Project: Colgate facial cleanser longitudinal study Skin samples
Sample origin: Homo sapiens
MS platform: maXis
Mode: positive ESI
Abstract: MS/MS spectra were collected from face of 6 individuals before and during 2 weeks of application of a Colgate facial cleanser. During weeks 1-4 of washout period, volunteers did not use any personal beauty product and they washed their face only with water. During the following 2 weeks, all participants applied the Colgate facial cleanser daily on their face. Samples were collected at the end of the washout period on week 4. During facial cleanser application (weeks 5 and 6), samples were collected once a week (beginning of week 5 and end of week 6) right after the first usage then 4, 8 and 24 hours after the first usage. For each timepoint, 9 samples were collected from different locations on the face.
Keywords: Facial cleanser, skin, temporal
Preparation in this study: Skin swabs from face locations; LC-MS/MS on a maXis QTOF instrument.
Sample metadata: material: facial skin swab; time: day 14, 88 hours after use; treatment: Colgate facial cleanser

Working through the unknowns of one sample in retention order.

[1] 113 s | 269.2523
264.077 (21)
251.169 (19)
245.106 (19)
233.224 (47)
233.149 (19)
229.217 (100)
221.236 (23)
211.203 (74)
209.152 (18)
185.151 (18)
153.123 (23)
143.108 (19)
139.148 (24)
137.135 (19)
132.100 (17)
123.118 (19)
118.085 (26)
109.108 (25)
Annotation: Not annotated.

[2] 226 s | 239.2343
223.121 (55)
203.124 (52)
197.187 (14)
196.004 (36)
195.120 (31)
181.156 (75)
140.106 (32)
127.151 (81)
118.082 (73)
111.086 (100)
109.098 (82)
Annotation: Mass differences fit C3H6 to 197.187. Best ion formula, uncertain: C16H31O+. This scan alone may not settle the call. Some main peaks are unassigned, so the spectrum may be mixed.

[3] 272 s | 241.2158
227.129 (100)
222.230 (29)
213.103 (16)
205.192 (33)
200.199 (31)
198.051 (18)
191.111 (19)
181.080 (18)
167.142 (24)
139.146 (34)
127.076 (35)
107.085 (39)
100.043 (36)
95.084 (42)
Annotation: Assigned ions: 167.142 C11H19O+, 127.076 C7H11O2+, 107.085 C8H11+. Ion C15H29O2+, likely [M+H]+ of C15H28O2; structure open.
